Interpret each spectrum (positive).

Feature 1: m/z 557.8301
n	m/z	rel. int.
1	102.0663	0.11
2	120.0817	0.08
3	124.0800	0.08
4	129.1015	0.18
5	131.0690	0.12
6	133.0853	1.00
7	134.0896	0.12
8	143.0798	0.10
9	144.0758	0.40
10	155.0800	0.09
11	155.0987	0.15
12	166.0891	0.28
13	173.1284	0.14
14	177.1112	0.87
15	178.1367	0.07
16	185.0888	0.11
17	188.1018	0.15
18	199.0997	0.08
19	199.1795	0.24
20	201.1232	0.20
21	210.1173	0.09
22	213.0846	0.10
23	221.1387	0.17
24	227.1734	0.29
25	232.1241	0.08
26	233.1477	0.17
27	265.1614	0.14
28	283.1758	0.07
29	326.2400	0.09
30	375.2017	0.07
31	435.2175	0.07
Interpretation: By mass alone: 144.0758 C5H10N3O2+, 120.0817 C8H10N+. It comes off at 294 s.

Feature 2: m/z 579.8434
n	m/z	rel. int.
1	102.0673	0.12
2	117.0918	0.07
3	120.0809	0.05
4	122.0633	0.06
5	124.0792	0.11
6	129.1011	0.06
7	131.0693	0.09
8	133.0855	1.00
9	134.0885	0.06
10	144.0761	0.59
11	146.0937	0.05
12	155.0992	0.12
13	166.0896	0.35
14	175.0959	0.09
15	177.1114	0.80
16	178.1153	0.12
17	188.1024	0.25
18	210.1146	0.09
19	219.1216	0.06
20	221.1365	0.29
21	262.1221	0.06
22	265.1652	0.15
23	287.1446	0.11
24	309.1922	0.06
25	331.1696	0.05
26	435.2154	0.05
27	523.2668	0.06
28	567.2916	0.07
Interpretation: By mass alone: 120.0809 C8H10N+, 117.0918 C6H13O2+. It comes off at 297 s.

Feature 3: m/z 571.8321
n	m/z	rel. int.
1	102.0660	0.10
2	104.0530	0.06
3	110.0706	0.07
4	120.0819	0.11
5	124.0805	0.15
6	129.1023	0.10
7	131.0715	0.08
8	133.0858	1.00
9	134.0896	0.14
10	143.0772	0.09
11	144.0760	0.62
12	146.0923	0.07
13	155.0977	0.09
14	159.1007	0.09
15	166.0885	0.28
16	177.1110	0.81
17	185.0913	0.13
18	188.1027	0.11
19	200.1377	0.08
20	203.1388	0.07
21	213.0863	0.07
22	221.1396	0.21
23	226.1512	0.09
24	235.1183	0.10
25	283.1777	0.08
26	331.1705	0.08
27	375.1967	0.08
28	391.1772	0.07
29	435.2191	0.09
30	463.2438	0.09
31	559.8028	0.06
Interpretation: By mass alone: 144.0760 C5H10N3O2+, 120.0819 C8H10N+. It comes off at 297 s.

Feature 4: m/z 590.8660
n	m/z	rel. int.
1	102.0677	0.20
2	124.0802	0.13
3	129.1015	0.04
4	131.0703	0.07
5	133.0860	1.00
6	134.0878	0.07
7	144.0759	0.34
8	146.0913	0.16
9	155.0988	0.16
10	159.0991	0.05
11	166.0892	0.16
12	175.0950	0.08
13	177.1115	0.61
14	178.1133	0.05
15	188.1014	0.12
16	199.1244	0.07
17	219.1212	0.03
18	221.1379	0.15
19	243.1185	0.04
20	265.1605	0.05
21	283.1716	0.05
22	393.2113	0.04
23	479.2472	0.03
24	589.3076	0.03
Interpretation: By mass alone: 146.0913 C5H12N3O2+, 144.0759 C5H10N3O2+. It comes off at 298 s.

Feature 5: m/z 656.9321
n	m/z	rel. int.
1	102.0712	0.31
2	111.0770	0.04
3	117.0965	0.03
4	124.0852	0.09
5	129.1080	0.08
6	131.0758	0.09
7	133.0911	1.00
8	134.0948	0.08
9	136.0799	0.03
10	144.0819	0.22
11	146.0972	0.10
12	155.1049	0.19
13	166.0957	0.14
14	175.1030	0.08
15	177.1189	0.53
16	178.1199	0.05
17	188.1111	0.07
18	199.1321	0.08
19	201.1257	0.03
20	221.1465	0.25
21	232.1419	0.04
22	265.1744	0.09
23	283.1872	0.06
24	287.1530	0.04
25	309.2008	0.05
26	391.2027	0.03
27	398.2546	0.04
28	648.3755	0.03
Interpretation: By mass alone: 146.0972 C10H12N+, 144.0819 C10H10N+. It comes off at 310 s.

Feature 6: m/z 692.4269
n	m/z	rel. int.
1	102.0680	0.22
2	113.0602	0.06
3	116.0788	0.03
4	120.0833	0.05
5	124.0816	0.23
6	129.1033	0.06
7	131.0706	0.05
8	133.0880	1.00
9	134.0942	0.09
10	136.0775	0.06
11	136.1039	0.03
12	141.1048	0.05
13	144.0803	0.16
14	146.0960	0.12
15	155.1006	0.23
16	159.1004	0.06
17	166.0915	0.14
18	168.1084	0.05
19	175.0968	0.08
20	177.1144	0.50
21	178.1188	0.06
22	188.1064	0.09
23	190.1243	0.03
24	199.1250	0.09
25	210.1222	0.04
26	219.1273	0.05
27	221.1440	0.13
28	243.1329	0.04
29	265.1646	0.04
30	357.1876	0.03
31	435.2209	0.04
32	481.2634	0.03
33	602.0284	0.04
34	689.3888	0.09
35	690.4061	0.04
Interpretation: By mass alone: 146.0960 C10H12N+, 144.0803 C10H10N+, 129.1033 C6H13N2O+. It comes off at 315 s.

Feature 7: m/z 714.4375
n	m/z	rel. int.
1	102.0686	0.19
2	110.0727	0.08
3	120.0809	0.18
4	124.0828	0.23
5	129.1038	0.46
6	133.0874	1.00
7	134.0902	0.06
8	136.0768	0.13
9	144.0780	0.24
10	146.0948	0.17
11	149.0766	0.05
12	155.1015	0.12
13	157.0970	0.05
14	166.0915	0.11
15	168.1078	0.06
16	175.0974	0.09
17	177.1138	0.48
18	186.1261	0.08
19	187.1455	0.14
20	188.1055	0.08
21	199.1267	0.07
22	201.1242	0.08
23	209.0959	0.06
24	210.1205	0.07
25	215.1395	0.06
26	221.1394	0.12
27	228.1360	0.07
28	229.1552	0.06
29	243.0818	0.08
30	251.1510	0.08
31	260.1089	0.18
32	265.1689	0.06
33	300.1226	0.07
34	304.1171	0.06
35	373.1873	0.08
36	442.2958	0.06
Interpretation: By mass alone: 136.0768 C8H10NO+, 120.0809 C8H10N+. Often a marker: 120.0809 (phenylalanine immonium); isomers are possible. It comes off at 317 s.

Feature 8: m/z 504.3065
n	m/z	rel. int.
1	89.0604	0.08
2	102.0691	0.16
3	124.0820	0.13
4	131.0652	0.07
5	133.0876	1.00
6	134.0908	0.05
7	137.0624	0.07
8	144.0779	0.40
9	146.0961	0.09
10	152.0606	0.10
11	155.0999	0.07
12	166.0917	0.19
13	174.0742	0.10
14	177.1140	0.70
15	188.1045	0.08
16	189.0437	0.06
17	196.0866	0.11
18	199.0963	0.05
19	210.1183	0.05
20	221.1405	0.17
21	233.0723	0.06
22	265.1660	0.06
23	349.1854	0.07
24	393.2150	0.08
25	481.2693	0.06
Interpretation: By mass alone: 146.0961 C10H12N+, 89.0604 C4H9O2+. It comes off at 319 s.

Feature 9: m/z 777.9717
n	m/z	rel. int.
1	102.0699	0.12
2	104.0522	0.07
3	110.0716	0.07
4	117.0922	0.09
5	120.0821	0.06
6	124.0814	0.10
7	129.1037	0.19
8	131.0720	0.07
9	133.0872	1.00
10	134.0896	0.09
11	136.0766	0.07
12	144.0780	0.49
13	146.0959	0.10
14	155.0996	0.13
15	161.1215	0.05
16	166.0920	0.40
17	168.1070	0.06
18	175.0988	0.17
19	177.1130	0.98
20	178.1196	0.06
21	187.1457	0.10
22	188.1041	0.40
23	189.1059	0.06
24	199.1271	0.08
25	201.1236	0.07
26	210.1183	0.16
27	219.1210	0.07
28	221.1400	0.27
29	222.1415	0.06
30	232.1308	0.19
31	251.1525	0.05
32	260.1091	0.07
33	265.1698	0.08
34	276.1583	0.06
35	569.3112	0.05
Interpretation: By mass alone: 136.0766 C8H10NO+, 117.0922 C6H13O2+. It comes off at 322 s.

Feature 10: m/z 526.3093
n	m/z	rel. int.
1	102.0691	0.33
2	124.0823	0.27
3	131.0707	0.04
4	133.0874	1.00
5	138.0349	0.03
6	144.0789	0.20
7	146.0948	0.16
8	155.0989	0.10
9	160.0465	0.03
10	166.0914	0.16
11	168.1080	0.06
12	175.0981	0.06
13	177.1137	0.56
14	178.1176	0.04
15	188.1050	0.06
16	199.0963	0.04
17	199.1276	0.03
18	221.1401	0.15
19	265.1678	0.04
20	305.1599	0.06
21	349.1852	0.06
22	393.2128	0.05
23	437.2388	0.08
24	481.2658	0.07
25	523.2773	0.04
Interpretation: Tentative composition C24H49NO9P+. This spectrum alone may not be enough to confirm it. (p = 0.58). It comes off at 323 s.
Fragment ions: m/z 131.0707 C6H11O3+; m/z 199.0963 C10H15O4+

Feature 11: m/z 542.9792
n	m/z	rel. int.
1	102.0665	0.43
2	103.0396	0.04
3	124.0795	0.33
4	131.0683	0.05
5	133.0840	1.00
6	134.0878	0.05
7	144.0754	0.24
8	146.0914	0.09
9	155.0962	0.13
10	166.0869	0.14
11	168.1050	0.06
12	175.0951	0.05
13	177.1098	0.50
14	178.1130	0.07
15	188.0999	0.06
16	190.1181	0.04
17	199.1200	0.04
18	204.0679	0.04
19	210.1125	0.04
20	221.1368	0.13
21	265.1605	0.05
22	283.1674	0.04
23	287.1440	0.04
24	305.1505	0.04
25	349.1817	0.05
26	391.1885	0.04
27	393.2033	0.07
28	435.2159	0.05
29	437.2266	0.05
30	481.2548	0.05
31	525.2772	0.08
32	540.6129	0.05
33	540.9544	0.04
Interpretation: By mass alone: 146.0914 C5H12N3O2+, 144.0754 C5H10N3O2+. It comes off at 327 s.

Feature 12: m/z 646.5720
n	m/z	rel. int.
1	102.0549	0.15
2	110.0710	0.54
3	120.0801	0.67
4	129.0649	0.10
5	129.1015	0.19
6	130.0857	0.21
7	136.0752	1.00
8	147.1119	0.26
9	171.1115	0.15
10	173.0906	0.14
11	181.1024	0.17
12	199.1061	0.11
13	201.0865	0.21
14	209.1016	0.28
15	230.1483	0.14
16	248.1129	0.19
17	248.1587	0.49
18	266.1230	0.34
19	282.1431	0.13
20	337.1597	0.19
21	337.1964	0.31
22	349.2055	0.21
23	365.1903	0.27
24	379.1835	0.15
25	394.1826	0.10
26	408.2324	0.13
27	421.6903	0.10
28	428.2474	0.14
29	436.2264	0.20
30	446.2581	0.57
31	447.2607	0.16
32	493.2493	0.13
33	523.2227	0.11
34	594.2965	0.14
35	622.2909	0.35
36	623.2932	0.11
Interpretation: By mass alone: 147.1119 C6H15N2O2+, 102.0549 C4H8NO2+. It comes off at 330 s.

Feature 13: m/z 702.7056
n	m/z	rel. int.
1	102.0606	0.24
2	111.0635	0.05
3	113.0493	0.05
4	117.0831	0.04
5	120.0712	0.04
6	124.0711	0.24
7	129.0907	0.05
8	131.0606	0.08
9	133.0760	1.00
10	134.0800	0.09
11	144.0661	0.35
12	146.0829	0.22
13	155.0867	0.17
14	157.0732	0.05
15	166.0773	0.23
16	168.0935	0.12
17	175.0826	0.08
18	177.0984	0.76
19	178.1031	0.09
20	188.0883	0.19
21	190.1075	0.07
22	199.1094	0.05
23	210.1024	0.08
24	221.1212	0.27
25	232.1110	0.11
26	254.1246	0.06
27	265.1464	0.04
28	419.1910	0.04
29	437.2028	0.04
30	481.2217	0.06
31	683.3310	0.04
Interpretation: By mass alone: 155.0867 C12H11+, 144.0661 C6H10NO3+. It comes off at 346 s.

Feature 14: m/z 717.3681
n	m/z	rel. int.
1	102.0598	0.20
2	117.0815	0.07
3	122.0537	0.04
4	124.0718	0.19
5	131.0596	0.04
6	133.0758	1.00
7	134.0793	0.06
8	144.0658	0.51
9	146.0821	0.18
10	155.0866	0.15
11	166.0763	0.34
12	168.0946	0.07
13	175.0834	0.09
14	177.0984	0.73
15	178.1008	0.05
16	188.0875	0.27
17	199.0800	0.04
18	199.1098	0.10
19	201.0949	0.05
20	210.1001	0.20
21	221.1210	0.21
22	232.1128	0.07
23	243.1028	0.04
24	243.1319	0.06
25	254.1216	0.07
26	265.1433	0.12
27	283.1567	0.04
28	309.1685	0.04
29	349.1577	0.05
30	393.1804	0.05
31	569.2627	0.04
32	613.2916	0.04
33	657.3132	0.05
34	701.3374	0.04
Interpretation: By mass alone: 155.0866 C12H11+, 144.0658 C6H10NO3+, 133.0758 C8H9N2+. It comes off at 346 s.

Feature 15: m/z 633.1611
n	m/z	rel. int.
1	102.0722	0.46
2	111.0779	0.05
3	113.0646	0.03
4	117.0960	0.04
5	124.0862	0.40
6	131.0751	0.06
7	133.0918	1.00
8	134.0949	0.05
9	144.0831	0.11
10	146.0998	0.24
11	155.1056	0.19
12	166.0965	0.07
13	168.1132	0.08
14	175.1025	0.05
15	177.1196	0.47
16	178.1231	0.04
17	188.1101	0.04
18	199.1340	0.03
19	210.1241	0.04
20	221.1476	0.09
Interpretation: Ranked ion formulas (unconfirmed): C29H28F3N4O7S+ (score 0.14, explains 100%). It comes off at 358 s.

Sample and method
Organism: Homo sapiens
Instrument: maXis
Method: aqueous extract, maXis
Material: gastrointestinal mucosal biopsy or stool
Project: Human dataset
MassIVE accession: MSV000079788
